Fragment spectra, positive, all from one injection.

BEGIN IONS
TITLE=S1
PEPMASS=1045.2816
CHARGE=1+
147.0444 91 C9H7O2+
247.0595 448 C13H11O5+
273.0756 999 C15H13O5+
329.0658 206 C17H13O7+
353.0646 181 C19H13O7+
355.0844 94
383.0756 114 C20H15O8+
395.0756 163 C21H15O8+
413.0848 150
431.0963 403 C21H19O10+
449.0868 184 C24H17O9+
457.1134 147 C23H21O10+
473.0927 105 C19H21O14+
491.1193 273 C23H23O12+
515.1055 150
517.1324 117 C25H25O12+
533.1087 156
545.1292 144
575.1391 96 C27H27O14+
581.1254 119
593.1501 776 C27H29O15+
601.1379 114 C25H29O17+
611.1540 387
619.1666 256 C29H31O15+
625.1376 127
635.1442 139 C25H31O19+
651.1300 120
665.1543 109
695.1609 168 C34H31O16+
703.1678 133 C36H31O15+
711.1559 153 C34H31O17+
713.1724 329 C34H33O17+
729.1600 210 C23H37O26+
763.1860 186 C38H35O17+
787.1899 97
865.2133 173
END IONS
Best ion formula, uncertain: C48H53O26+. Estimated probability 0.81. Eluted at 4.2 min.
Ranked candidates: O=C1C(=C(O)C=Cc2ccc(O)cc2)C(O)=C(C(C2=C(O)C(=C(O)C=Cc3ccc(O)cc3)C(=O)C(O)(C3OC(CO)C(O)C(O)C3O)C2=O)C(O)C(O)C(O)C(O)CO)C(=O)C1(O)C1OC(CO)C(O)C(O)C1O as [M+H-H2O]+ (0.15); O=C(C=Cc1ccc(O)cc1)C1=C(O)C2=C(OC(C(O)C(O)C(O)CO)C2C2=C(O)C(=C(O)C=Cc3ccc(O)cc3)C(=O)C(O)(C3OC(CO)C(O)C(O)C3O)C2=O)C(O)(C2OC(CO)C(O)C(O)C2O)C1=O as [M+H]+ (0.14); something else (0.71)

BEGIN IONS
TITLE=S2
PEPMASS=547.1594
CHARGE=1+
111.0080 49 C5H3O3+
123.0443 46 C7H7O2+
127.0391 19
137.0596 12
139.0391 127 C7H7O3+
147.0441 117 C9H7O2+
149.0600 26
151.0391 19
163.0753 90 C10H11O2+
189.0546 176 C11H9O3+
247.0602 45 C13H11O5+
255.0643 48 C15H11O4+
259.0598 38
273.0756 999 C15H13O5+
275.0556 35
275.0913 143 C15H15O5+
285.0757 250 C16H13O5+
411.1087 51 C22H19O8+
511.1234 10
END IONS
Tentatively Oc1cc(O)c2c(c1)OC(c1ccc(O)c(O)c1)CC2c1c(O)cc(O)c2c1OC(c1ccc(O)c(O)c1)CC2 or a related isomer (C30H26O10, [M+H]+). Class: Flavonoids. Estimated probability 0.51. Eluted at 4.7 min.
Ranked candidates for C30H26O10 [M+H]+: Oc1cc(O)c2c(c1)OC(c1ccc(O)c(O)c1)CC2c1c(O)cc(O)c2c1OC(c1ccc(O)c(O)c1)CC2 (0.35); something else (0.65)

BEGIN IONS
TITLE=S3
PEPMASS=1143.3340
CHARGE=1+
82.9297 14
121.8777 14
123.0440 35
147.0440 117 C9H7O2+
163.0386 18
163.0752 30
189.0546 55 C11H9O3+
247.0605 66 C13H11O5+
259.0602 27
273.0756 999 C15H13O5+
275.0931 16
285.0760 181 C16H13O5+
297.0754 23
335.0354 22
391.0807 19
393.0959 83
409.0940 29
411.1077 33
419.1117 186
421.1303 33
481.2555 17
545.1484 26
746.3664 21
749.3527 15
END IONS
Tentatively COc1cc(C=CC(=O)OC2C(O)C(CO)OC2(CO)OC2OC(COC(C)=O)C(O)C(O)C2O)ccc1O or a related isomer (C24H32O15, [2M+Na]+). Class: Cinnamic acids and derivatives. Another ion of the same compound would help confirm this. Estimated probability 0.51. Eluted at 4.6 min.

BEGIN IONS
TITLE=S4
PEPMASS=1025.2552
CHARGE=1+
90.0816 12
225.2756 19
235.1810 16
271.0600 999 C15H11O5+
359.1349 17
413.0863 74 C21H17O9+
433.1127 59 C21H21O10+
539.0990 18
557.1060 84
569.1067 96
575.1414 38
581.1097 25
599.1174 53
637.1353 80 C35H25O12+
639.1061 36
665.1292 161 C36H25O13+
683.1390 276 C36H27O14+
701.1564 30
719.1578 33
731.1627 42 C37H31O16+
759.1536 30
761.1784 29
799.1729 19
827.1811 74 C42H35O18+
845.1913 213 C42H37O19+
863.1964 38
1007.2437 49 C48H47O24+ loss of H2O
END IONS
Ion C48H49O25+, likely [M+H]+ of C48H48O25; structure open. Class: Flavonoids. Estimated probability 0.75. Eluted at 4.4 min.

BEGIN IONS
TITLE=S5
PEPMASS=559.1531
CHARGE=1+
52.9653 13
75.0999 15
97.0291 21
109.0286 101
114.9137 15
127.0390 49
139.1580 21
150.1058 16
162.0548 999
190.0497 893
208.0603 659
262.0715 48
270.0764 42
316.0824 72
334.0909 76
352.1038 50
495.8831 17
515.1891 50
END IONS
Low-mass fragments fit 109.0286 C6H5O2+. Tentative formulas, best first: C19H32N2O15P+ (82% of fragment height); C24H28N2NaO12+ (82% of fragment height). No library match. Eluted at 4.4 min.

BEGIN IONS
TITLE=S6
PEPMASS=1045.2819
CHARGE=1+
147.0445 94 C9H7O2+
247.0598 528 C13H11O5+
273.0756 853 C15H13O5+
299.0534 132
395.0763 191 C21H15O8+
397.0551 51 C20H13O9+
413.0866 991 C21H17O9+
419.0752 79 C23H15O8+
431.0986 80 C21H19O10+
439.1020 219 C23H19O9+
487.1040 60 C27H19O9+
515.0974 97 C28H19O10+
531.0909 212
533.1077 302
541.1138 63
549.1033 155
557.1268 131
559.1219 56
575.1395 999 C27H27O14+
593.1506 421 C27H29O15+
601.1537 195 C29H29O14+
611.1530 66
619.1646 113 C29H31O15+
667.1429 64
677.1489 58 C34H29O15+
685.1545 207 C36H29O14+
693.1434 159 C34H29O16+
695.1609 335 C34H31O16+
711.1558 279 C34H31O17+
713.1663 106 C23H37O25+
729.1639 97 C34H33O18+
829.1960 59
847.2075 307 C42H39O19+
865.2143 142
991.2396 55 C44H47O26+ loss of C4H6
1009.2600 62 C48H49O24+ loss of 2 H2O
END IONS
Ion C48H53O26+, likely [M+H]+ of C48H52O26; structure open. Estimated probability 0.85. Eluted at 4.6 min.
Ranked candidates for C48H52O26 [M+H]+: O=C(C=Cc1ccc(O)cc1)C1=C(O)C2=C(OC(C(O)C(O)C(O)CO)C2C2=C(O)C(=C(O)C=Cc3ccc(O)cc3)C(=O)C(O)(C3OC(CO)C(O)C(O)C3O)C2=O)C(O)(C2OC(CO)C(O)C(O)C2O)C1=O (0.17); O=C1C(=C(O)C=Cc2ccc(O)cc2)C(O)=C(C2C3=C(OC2C(O)C(O)C(O)CO)C(=C(O)C=Cc2ccc(O)cc2)C(=O)C(O)(C2OC(CO)C(O)C(O)C2O)C3=O)C(=O)C1(O)C1OC(CO)C(O)C(O)C1O (0.03); something else (0.80)

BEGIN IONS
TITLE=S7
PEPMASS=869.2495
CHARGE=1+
105.0199 25
147.0437 209 C9H7O2+
189.0548 79 C11H9O3+
247.0596 110 C13H11O5+
257.0449 58 C14H9O5+
273.0756 580 C15H13O5+
285.0741 33
339.0824 31
391.0826 33
393.0976 84 C22H17O7+
409.0902 234 C22H17O8+
419.1122 999 C24H19O7+
430.2803 31
545.1417 92
645.6072 30
747.6602 32
747.7775 42
862.7159 35
END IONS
Ion C42H45O20+, likely [M+H]+ of C42H44O20; structure open. Estimated probability 0.82. Eluted at 4.0 min.
Ranked candidates for C42H44O20 [M+H]+: O=C1CC(c2ccc(O)cc2)Oc2c1c(OC1OC(CO)C(O)C(O)C1O)cc(O)c2C1CC(c2ccc(O)c(O)c2)Oc2cc(O)cc(OC3OC(CO)C(O)C(O)C3O)c21 (in silico) (0.06); O=C(c1c(O)cc(O)cc1OC1OC(CO)C(O)C(O)C1O)C1C(c2ccc(O)cc2)C(C(=O)c2c(O)cc(O)cc2OC2OC(CO)C(O)C(O)C2O)C1c1ccc(O)cc1 (0.04); O=C1CC(c2ccc(O)cc2)Oc2c1c(OC1OC(CO)C(O)C(O)C1O)cc(O)c2C1c2c(O)cc(OC3OC(CO)C(O)C(O)C3O)cc2OC(c2ccc(O)cc2)C1O (0.04); something else (0.86)

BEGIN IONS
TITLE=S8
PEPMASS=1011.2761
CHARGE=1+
71.0498 83 C4H7O+
85.0290 116 C4H5O2+
247.0600 637 C13H11O5+
273.0766 128 C15H13O5+
369.0606 98 C19H13O8+
381.0610 70 C20H13O8+
395.0760 134 C21H15O8+
413.0871 151 C21H17O9+
419.0757 66 C23H15O8+
439.1013 152 C23H19O9+
445.0918 59 C25H17O8+
449.0874 148 C24H17O9+
461.0865 83 C25H17O9+
465.0823 120 C24H17O10+
487.0684 157 C26H15O10+
489.0812 591 C26H17O10+
503.0990 58 C27H19O10+
505.0727 292
515.0976 510 C28H19O10+
531.0925 482
533.1082 727
541.1118 58
549.1032 359
551.1168 92
559.1243 130 C30H23O11+
567.1166 100 C28H23O13+
601.1335 75 C32H25O12+
641.1255 258
667.1363 66 C25H31O21+
685.1548 436 C36H29O14+
703.1654 61 C36H31O15+
711.1492 65
803.1811 329 C40H35O18+
829.1971 71 C42H37O18+
847.2068 999 C42H39O19+
865.2144 129
END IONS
Ion C48H51O24+, likely [M+H]+ of C48H50O24; structure open. Estimated probability 0.76. Eluted at 4.4 min.

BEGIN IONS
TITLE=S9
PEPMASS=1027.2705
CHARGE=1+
147.0443 83 C9H7O2+
247.0605 140 C13H11O5+
271.0599 191 C15H11O5+
273.0756 582 C15H13O5+
299.0555 36
327.0497 473 C17H11O7+
353.0676 35
369.0589 82 C19H13O8+
395.0757 92 C21H15O8+
413.0862 309 C21H17O9+
431.0974 589 C21H19O10+
439.1027 58 C23H19O9+
447.0712 42 C24H15O9+
463.0659 38
489.1037 311 C23H21O12+
515.1033 32
531.1028 56
533.1090 101
549.1035 48
575.1381 85 C27H27O14+
593.1498 999 C27H29O15+
599.1193 141 C32H23O12+
609.1285 40 C23H29O19+
619.1659 106 C29H31O15+
625.1180 35
665.1323 49
683.1402 81 C36H27O14+
695.1641 44
703.1585 76 C25H35O23+
711.1500 48 C23H35O25+
713.1768 81 C27H37O22+
729.1715 31
761.1700 66 C38H33O17+
845.1900 41 C42H37O19+
847.2048 34
865.2162 119 C42H41O20+
END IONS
Best ion formula, uncertain: C48H51O25+. Estimated probability 0.71. Eluted at 4.2 min.

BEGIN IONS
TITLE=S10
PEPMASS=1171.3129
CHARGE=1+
85.0288 26
271.0600 999 C15H11O5+
273.0769 23
395.0781 21
413.0849 51 C21H17O9+
417.1203 23
433.1130 87 C21H21O10+
446.3614 21
503.5063 22
531.0769 21
539.0996 36
557.1105 75
569.1102 81
575.1354 39
581.1172 25
599.1166 102
601.2833 20
637.1342 75
639.1089 84
665.1280 279
683.1387 302
701.1453 47 C18H37O28+
719.1592 38
731.1591 33
746.5215 22
761.1729 78 C38H33O17+
799.1838 23
801.1642 67 C40H33O18+
827.1791 192 C42H35O18+
845.1912 422 C42H37O19+
863.2068 84
923.2155 30
963.2142 36
989.2437 130 C41H49O28+
1007.2422 181 C48H47O24+
1025.2516 51 C48H49O25+
END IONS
Best ion formula, uncertain: C54H59O29+. Estimated probability 0.51. Eluted at 4.3 min.

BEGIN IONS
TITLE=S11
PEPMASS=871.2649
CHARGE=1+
83.0380 10
111.0085 10
123.0445 21
127.0392 25
139.0388 112 C7H7O3+
147.0440 113 C9H7O2+
149.0593 19
163.0756 35
183.8833 11
189.0548 58 C11H9O3+
247.0604 64 C13H11O5+
255.0652 26
259.0596 23
273.0757 999 C15H13O5+
275.0606 16
275.0912 410 C15H15O5+
275.1214 23
285.0759 343 C16H13O5+
285.1079 21
297.0760 46 C17H13O5+
315.0869 31
336.2308 11
339.0857 25
381.0979 16
395.1147 49 C22H19O7+
411.1054 78
417.1149 18
421.1266 33
435.1273 39
436.9593 11
437.1508 12
573.1664 12
747.6187 19
747.7489 22
END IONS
Best ion formula, uncertain: C42H47O20+. Estimated probability 0.51. Eluted at 4.1 min.

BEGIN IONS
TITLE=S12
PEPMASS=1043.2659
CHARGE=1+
271.0598 999 C15H11O5+
318.0213 32
334.9666 39
335.0047 90
335.0674 37
337.9278 28
394.0061 36
413.0847 41
433.1126 101 C21H21O10+
549.4026 44
557.1042 41
569.1078 115
599.1191 250 C32H23O12+
623.1175 267
665.1345 80 C29H29O18+
666.7446 32
683.1382 93 C36H27O14+
701.1509 84 C36H29O15+
731.1606 101 C37H31O16+
746.2388 36
761.1781 155 C31H37O22+
785.1709 117 C40H33O17+
815.1815 47 C41H35O18+
845.1945 69 C42H37O19+
863.1954 89
923.2039 36
937.1069 39
947.2289 67 C46H43O22+ loss of C2H8O4
1007.2322 44
END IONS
Best ion formula, uncertain: C48H51O26+. Estimated probability 0.57. Eluted at 3.7 min.

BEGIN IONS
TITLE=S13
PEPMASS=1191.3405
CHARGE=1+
85.0289 61 C4H5O2+
247.0594 261 C13H11O5+
273.0757 684 C15H13O5+
324.0136 53
339.0908 57
395.0741 98 C19H16NaO8+
413.0865 765
431.0970 103
435.1264 115 C19H24NaO10+
439.1024 119
457.1124 87
515.1069 74
531.0908 75
533.1063 173
549.1035 100
557.1377 87
575.1390 999
593.1508 639
601.1575 142
611.1585 75
619.1651 137
685.1536 232
693.1406 146 C32H30NaO16+
695.1596 309
711.1554 230
713.1711 153
729.1688 118
747.8212 65
847.2072 481 C40H40NaO19+
865.2180 173
991.2581 128
1009.2513 128 C44H49O27+
1027.2692 135 C46H52NaO25+
END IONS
Ion C52H64NaO30+, likely [2M+Na]+ of C26H32O15; structure open. Another ion of the same compound would help confirm this. Estimated probability 0.76. Eluted at 4.3 min.

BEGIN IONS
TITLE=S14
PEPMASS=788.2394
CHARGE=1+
64.9289 50
77.8733 68
85.0293 63 C4H5O2+
98.9927 63
109.0287 225 C6H5O2+
127.0388 157 C6H7O3+
129.0712 60
139.0392 842 C7H7O3+
162.0550 643 C9H8NO2+
163.0388 75 C9H7O3+
190.0500 999 C10H8NO3+
208.0605 604 C10H10NO4+
210.8061 68
247.0595 92 C13H11O5+
250.0709 109 C12H12NO5+
269.0469 74
275.0912 601 C15H15O5+
298.0722 90 C16H12NO5+
316.0822 346 C16H14NO6+
328.0816 114 C17H14NO6+
333.9276 64
334.0921 367 C16H16NO7+
352.1031 229 C16H18NO8+
478.1345 260 C22H24NO11+
514.1510 105 C29H24NO8+
643.0352 79
END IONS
Best ion formula, uncertain: C37H42NO18+. Estimated probability 0.80. Eluted at 4.5 min.

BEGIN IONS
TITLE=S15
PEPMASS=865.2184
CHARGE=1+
147.0439 96 C9H7O2+
163.0754 25
189.0547 40
247.0603 198 C13H11O5+
255.0647 22
273.0757 847 C15H13O5+
299.0549 67 C16H11O6+
313.0332 23
327.0499 792 C17H11O7+
341.0653 23
353.0661 78 C19H13O7+
355.0447 38
357.0613 36
367.0827 32
369.0606 130 C19H13O8+
395.0765 126 C21H15O8+
397.0555 40
413.0864 314 C21H17O9+
419.0767 35
431.0973 999 C21H19O10+
435.0711 39
439.1022 64 C23H19O9+
445.0915 35
447.0697 44 C24H15O9+
457.1134 63 C23H21O10+
463.0663 37
489.0826 36
515.0962 36
531.0883 61
533.1078 178 C28H21O11+
549.1006 102 C28H21O12+
551.1180 79 C28H23O12+
567.1114 76 C28H23O13+
599.1177 140 C32H23O12+
685.1545 27
703.1661 120 C36H31O15+
END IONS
Ion C42H41O20+, likely [M+H]+ of C42H40O20; structure open. Estimated probability 0.78. Eluted at 4.6 min.

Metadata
Source: Schizachyrium scoparium
Mass spectrometer: Orbitrap Fusion
Material: leaf
Setting: botanical garden, adult live plants
Title: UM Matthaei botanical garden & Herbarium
